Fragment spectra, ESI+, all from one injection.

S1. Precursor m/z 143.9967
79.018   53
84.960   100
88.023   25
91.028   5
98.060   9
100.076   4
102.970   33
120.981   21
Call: Likely calcium adduct ion: CaC3H6NO3+. It comes off at 3.1 min.

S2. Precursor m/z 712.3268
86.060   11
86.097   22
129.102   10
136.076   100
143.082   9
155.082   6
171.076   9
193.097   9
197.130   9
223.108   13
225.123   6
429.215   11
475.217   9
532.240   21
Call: C34H46N7O10+; most likely C34H45N7O10 as [M+H]+. No structure assigned. It comes off at 2.3 min.
Assigned peaks: 86.060 = C4H8NO+; 86.097 = C5H12N+; 129.102 = C6H13N2O+; 136.076 = C8H10NO+; 143.082 = C6H11N2O2+; 155.082 = C7H11N2O2+; 171.076 = C7H11N2O3+; 193.097 = C10H13N2O2+; 223.108 = C11H15N2O3+; 225.123 = C11H17N2O3+; 532.240 = C25H34N5O8+
Structure candidates for C34H45N7O10 [M+H]+, most likely first: CC(C)CC(NC(=O)C1CCC(=O)N1)C(=O)NC(CO)C(=O)NC(Cc1ccc(O)cc1)C(=O)NCC(=O)NC(Cc1ccc(O)cc1)C(N)=O (in silico) 0.11; CCC(C)C(NC(=O)C1CCC(=O)N1)C(=O)NC(CO)C(=O)NC(Cc1ccc(O)cc1)C(=O)NCC(=O)NC(Cc1ccc(O)cc1)C(N)=O (in silico) 0.03; something else 0.86

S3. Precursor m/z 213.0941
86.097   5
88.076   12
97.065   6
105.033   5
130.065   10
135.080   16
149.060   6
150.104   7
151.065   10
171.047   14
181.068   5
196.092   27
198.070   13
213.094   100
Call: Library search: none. Formula: undetermined. Losses from the precursor: CH4O to 181.068, C3H6 to 171.047. Small ions: 97.065 C6H9O+, 88.076 C4H10NO+. It comes off at 2.7 min.

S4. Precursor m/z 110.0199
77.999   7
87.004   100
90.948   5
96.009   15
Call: Likely magnesium adduct ion: MgC2H4N3O+. It comes off at 3.2 min.

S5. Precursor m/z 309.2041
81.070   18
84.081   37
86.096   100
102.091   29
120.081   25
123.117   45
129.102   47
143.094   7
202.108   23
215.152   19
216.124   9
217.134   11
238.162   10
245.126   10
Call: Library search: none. Formula: undetermined. Small ions: 123.117 C9H15+, 120.081 C8H10N+, 86.096 C5H12N+, 84.081 C5H10N+, 81.070 C6H9+. Possible markers: 120.081 (phenylalanine immonium), 86.096 (leucine or isoleucine immonium), 84.081 (lysine or pipecolate immonium). It comes off at 2.4 min.

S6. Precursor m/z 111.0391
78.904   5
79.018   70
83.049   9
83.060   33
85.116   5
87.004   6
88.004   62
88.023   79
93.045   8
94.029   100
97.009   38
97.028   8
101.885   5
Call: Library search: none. Formula: undetermined. It comes off at 2.8 min.

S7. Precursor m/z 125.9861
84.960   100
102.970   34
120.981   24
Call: Likely calcium adduct ion: CaC3H4NO2+. It comes off at 3.4 min.

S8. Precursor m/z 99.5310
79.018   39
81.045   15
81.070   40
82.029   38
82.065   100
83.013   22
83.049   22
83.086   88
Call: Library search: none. Formula: undetermined. It comes off at 3.3 min.

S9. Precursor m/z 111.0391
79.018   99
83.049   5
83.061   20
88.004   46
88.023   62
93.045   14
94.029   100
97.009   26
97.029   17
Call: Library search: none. Formula: undetermined. It comes off at 2.4 min.

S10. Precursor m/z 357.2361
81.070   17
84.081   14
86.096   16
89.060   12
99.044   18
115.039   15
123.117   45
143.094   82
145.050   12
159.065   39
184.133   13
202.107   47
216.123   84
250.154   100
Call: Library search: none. Formula: undetermined. Small ions: 123.117 C9H15+, 115.039 C5H7O3+, 89.060 C4H9O2+, 86.096 C5H12N+, 84.081 C5H10N+, 81.070 C6H9+. Possible markers: 86.096 (leucine or isoleucine immonium). It comes off at 2.5 min.

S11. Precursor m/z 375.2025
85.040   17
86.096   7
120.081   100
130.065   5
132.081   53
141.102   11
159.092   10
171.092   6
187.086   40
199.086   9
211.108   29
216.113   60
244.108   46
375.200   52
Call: Tentatively CC(C)CC(NC(=O)C(Cc1c[nH]c2ccccc12)NC(=O)CN)C(=O)O or a related isomer (C19H26N4O4, [M+H]+). It comes off at 2.5 min.
Assigned peaks: 85.040 = C3H5N2O+; 86.096 = C5H12N+; 120.081 = C8H10N+; 130.065 = C9H8N+; 132.081 = C9H10N+; 141.102 = C7H13N2O+; 159.092 = C10H11N2+; 171.092 = C11H11N2+; 187.086 = C11H11N2O+; 199.086 = C12H11N2O+; 211.108 = C10H15N2O3+; 216.113 = C12H14N3O+; 244.108 = C13H14N3O2+; 375.200 = C19H27N4O4+ precursor

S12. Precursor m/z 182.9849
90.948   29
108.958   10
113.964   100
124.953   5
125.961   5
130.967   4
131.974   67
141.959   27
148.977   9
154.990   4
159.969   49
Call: Reads as inorganic or metal-containing ion. It comes off at 3.0 min.

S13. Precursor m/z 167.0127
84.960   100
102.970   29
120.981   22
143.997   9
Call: Reads as inorganic or metal-containing ion. It comes off at 2.7 min.

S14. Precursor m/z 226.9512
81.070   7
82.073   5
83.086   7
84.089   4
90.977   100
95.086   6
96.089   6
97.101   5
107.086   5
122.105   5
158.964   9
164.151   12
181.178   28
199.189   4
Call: Likely salt cluster ion: C3HO4F3Na3+. This scan alone may not settle the call. It comes off at 3.4 min.

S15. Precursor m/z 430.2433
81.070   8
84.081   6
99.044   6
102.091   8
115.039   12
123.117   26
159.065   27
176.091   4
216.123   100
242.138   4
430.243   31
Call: Likely COC(=O)CCC(=O)OCCN1C(C)(C)CC(OC(=O)CCC(=O)OC)CC1(C)C (C21H35NO8, [M+H]+). It comes off at 2.4 min.
Assigned peaks: 81.070 = C6H9+; 84.081 = C5H10N+ tetrahydropyridinium (piperidine type); 99.044 = C5H7O2+; 102.091 = C5H12NO+; 115.039 = C5H7O3+ (*C(=O)CCC(=O)OC); 123.117 = C9H15+; 159.065 = C7H11O4+ (*CCOC(=O)CCC(=O)OC); 176.091 = C7H14NO4+; 216.123 = C10H18NO4+; 242.138 = C12H20NO4+; 430.243 = C21H36NO8+ precursor
Structure candidates for C21H35NO8 [M+H]+, most likely first: COC(=O)CCC(=O)OCCN1C(C)(C)CC(OC(=O)CCC(=O)OC)CC1(C)C 0.78; something else 0.22

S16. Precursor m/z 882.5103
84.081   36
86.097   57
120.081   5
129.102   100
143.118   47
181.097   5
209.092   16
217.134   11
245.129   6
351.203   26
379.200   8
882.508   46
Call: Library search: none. Formula: undetermined. Small ions: 120.081 C8H10N+, 86.097 C5H12N+, 84.081 C5H10N+. Possible markers: 86.097 (leucine or isoleucine immonium), 84.081 (lysine or pipecolate immonium). It comes off at 2.9 min.

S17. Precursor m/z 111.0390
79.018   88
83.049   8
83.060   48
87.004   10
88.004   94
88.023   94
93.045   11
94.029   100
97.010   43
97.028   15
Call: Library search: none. Formula: undetermined. It comes off at 3.4 min.

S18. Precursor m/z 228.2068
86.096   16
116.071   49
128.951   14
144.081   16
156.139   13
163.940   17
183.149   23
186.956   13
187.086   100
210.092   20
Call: Best ion formula, uncertain: C12H26N3O+. This scan alone may not settle the call. It comes off at 2.7 min.

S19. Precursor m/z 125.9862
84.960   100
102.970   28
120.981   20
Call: Likely calcium adduct ion: CaC3H4NO2+. It comes off at 2.6 min.

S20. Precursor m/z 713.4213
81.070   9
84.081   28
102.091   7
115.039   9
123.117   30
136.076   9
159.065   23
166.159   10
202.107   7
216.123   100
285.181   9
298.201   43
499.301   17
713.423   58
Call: Best ion formula, uncertain: C36H61N2O12+. It comes off at 2.5 min.
Assigned peaks: 81.070 = C6H9+; 84.081 = C5H10N+; 102.091 = C5H12NO+; 115.039 = C5H7O3+; 123.117 = C9H15+; 136.076 = C8H10NO+; 159.065 = C7H11O4+; 166.159 = C11H20N+; 202.107 = C9H16NO4+; 216.123 = C10H18NO4+; 285.181 = C14H25N2O4+; 298.201 = C16H28NO4+; 499.301 = C25H43N2O8+; 713.423 = C36H61N2O12+ precursor

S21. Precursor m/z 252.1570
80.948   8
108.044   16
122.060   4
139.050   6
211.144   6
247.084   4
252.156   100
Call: The ion is C12H23NNaO3+. This ion alone may not settle the call. It comes off at 3.1 min.

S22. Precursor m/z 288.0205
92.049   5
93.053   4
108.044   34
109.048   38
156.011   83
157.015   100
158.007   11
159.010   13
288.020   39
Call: The ion is C10H11ClN3O3S+. It comes off at 2.2 min.
Assigned peaks: 92.049 = C6H6N+; 108.044 = C6H6NO+; 156.011 = C6H6NO2S+; 159.010 = C6H7O3S+; 288.020 = C10H11ClN3O3S+ precursor

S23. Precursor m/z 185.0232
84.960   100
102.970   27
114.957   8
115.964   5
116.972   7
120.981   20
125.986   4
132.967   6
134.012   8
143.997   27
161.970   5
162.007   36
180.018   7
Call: Likely calcium adduct ion: CaC5H9N2O3+. It comes off at 3.4 min.

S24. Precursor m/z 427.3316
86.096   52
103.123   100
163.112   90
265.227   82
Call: C27H43N2O2+; most likely C27H42N2O2 as [M+H]+. No structure assigned. Likely class: Benzene and substituted derivatives. It comes off at 3.2 min.
Assigned peaks: 86.096 = C5H12N+; 103.123 = C5H15N2+; 163.112 = C11H15O+; 265.227 = C16H29N2O+

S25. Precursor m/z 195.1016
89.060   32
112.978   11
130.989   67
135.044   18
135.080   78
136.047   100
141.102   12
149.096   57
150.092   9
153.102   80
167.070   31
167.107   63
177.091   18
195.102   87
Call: C11H15O3+; most likely C11H14O3 as [M+H]+. No structure assigned. It comes off at 3.5 min.
Assigned peaks: 135.044 = C8H7O2+ (C3H8O lost); 135.080 = C9H11O+ (C2H4O2 lost); 149.096 = C10H13O+ (CH2O2 lost); 167.070 = C9H11O3+ (C2H4 lost); 167.107 = C10H15O2+ (CO lost); 177.091 = C11H13O2+ (H2O lost); 195.102 = C11H15O3+ precursor

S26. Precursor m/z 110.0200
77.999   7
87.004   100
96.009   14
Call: Likely magnesium adduct ion: MgC2H4N3O+. It comes off at 2.8 min.

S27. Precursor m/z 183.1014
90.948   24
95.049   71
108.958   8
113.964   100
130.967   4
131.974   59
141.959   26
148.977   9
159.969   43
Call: Best ion formula, uncertain: C10H15O3+. Possibly formed in the source. Much of the strong signal is not assigned to this ion. It comes off at 2.4 min.

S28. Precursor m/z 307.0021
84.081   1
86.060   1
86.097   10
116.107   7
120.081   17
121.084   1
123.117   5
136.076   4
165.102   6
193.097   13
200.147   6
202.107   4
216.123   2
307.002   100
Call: The ion is C10H9ClN4NaO2S+. This ion alone may not settle the call. It comes off at 2.3 min.

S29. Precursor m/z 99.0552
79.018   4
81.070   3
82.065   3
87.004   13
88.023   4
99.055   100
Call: The ion is C4H7N2O+. This scan alone may not settle the call. It comes off at 2.8 min.

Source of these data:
Sample origin: Homo sapiens
Instrument: Q Exactive
Sample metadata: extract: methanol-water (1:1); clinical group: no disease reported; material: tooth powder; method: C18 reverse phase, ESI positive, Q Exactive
Project: phase2 1000 teeth
